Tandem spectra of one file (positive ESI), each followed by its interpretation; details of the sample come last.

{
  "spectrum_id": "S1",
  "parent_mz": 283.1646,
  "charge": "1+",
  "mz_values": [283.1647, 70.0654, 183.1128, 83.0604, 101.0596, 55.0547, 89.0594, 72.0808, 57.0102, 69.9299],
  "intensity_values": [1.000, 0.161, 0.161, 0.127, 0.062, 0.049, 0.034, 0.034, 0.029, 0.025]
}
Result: Best ion formula, uncertain: C14H23N2O4+. (p = 0.62). Observed at 1.0 min.
Possible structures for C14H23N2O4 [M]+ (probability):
0.16 Cc1n(CCCCC(=O)O)cc[n+]1CCCCC(=O)O (in silico)
0.84 other
Fragment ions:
283.1647 C14H23N2O4+ precursor
183.1128 C9H15N2O2+
101.0596 C5H9O2+
83.0604 C4H7N2+
72.0808 C4H10N+
70.0654 C4H8N+
55.0547 C4H7+

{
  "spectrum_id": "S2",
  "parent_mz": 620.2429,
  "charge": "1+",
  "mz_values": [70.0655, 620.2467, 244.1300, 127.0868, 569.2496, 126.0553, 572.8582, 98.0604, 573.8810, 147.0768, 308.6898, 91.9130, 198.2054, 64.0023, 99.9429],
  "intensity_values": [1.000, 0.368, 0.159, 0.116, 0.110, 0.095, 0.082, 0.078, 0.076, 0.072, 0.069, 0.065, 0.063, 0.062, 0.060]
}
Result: Fragments with one fitting formula: 147.0768 C5H11N2O3+, 127.0868 C6H11N2O+, 126.0553 C6H8NO2+, 98.0604 C5H8NO+, 70.0655 C4H8N+. Observed at 0.5 min.

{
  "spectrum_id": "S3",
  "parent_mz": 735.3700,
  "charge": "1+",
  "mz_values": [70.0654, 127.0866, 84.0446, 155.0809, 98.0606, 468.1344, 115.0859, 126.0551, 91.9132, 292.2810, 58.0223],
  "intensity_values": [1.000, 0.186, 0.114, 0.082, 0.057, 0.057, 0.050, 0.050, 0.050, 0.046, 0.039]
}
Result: Fragments with one fitting formula: 127.0866 C6H11N2O+, 126.0551 C6H8NO2+, 98.0606 C5H8NO+, 84.0446 C4H6NO+, 70.0654 C4H8N+. Observed at 2.7 min.

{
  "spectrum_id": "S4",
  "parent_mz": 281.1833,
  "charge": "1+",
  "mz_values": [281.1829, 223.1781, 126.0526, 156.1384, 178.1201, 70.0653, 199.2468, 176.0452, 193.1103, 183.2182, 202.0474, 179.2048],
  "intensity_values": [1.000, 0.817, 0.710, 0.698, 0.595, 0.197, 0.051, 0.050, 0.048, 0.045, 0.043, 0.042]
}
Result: Likely formula C13H26N2O3 ([M+Na]+, ion C13H26N2NaO3+). Class: Carboxylic acids and derivatives. (p = 0.78). Observed at 1.9 min.
Possible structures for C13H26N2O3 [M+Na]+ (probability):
0.45 2-[3-(hexanoylamino)propyl-dimethylazaniumyl]acetate, CCCCCC(=O)NCCC[N+](C)(C)CC(=O)[O-]
0.55 other
Fragment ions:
281.1829 C13H26N2NaO3+ precursor
223.1781 C11H24N2NaO+
178.1201 C9H17NNaO+
156.1384 C9H18NO+
126.0526 C4H9NNaO2+
70.0653 C4H8N+

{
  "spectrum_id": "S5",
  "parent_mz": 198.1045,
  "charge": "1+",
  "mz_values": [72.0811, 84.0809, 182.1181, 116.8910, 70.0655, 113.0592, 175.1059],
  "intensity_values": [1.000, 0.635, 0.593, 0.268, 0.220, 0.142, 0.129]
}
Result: Fragments with one fitting formula: 84.0809 C5H10N+, 72.0811 C4H10N+, 70.0655 C4H8N+. Observed at 0.2 min.

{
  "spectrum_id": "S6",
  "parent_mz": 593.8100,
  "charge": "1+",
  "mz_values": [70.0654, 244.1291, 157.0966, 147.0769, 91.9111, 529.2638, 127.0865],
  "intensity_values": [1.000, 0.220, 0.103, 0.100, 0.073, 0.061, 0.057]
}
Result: Fragments with one fitting formula: 147.0769 C5H11N2O3+, 127.0865 C6H11N2O+, 70.0654 C4H8N+. Observed at 1.1 min.

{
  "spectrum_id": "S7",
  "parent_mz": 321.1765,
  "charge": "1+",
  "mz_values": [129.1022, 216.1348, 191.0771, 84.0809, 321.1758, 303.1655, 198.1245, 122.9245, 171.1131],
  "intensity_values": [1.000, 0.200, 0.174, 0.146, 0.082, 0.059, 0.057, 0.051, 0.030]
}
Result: [M+H]+ of C12H24N4O6; a weak lead is Ser-Lys-Ser, NCCCCC(NC(=O)C(N)CO)C(=O)NC(CO)C(=O)O or something close to it. Class: Polypeptides. (p = 0.50). Observed at 0.2 min.
Possible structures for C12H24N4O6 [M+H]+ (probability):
0.50 Ser-Lys-Ser, NCCCCC(NC(=O)C(N)CO)C(=O)NC(CO)C(=O)O
0.50 other
Fragment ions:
321.1758 C12H25N4O6+ precursor
303.1655 C12H23N4O5+
216.1348 C9H18N3O3+
198.1245 C9H16N3O2+
191.0771 C5H11N4O4+
129.1022 C6H13N2O+
84.0809 C5H10N+

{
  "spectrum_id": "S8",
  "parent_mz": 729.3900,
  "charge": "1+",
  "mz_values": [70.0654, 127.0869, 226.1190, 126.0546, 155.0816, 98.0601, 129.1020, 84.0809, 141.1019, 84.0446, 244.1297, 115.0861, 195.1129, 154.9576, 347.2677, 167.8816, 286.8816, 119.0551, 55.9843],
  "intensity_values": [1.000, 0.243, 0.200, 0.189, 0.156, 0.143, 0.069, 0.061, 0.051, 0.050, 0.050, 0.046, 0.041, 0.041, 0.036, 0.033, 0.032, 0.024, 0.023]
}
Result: Best ion formula, uncertain: C35H53N8O9+. This scan alone may not settle the call. (p = 0.77). Observed at 2.2 min.
Fragment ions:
226.1190 C10H16N3O3+
195.1129 C10H15N2O2+
155.0816 C7H11N2O2+
141.1019 C7H13N2O+
129.1020 C6H13N2O+
127.0869 C6H11N2O+
126.0546 C6H8NO2+
115.0861 C5H11N2O+
98.0601 C5H8NO+
84.0809 C5H10N+
84.0446 C4H6NO+
70.0654 C4H8N+

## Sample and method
Species: Homo sapiens
Mass spectrometer: Q Exactive
Preparation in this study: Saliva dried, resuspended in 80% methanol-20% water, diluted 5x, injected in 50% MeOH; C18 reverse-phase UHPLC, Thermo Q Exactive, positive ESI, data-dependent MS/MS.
Time: waking
Extract: 80% methanol
Material: saliva
Study: SEED - Saliva Dataset
MassIVE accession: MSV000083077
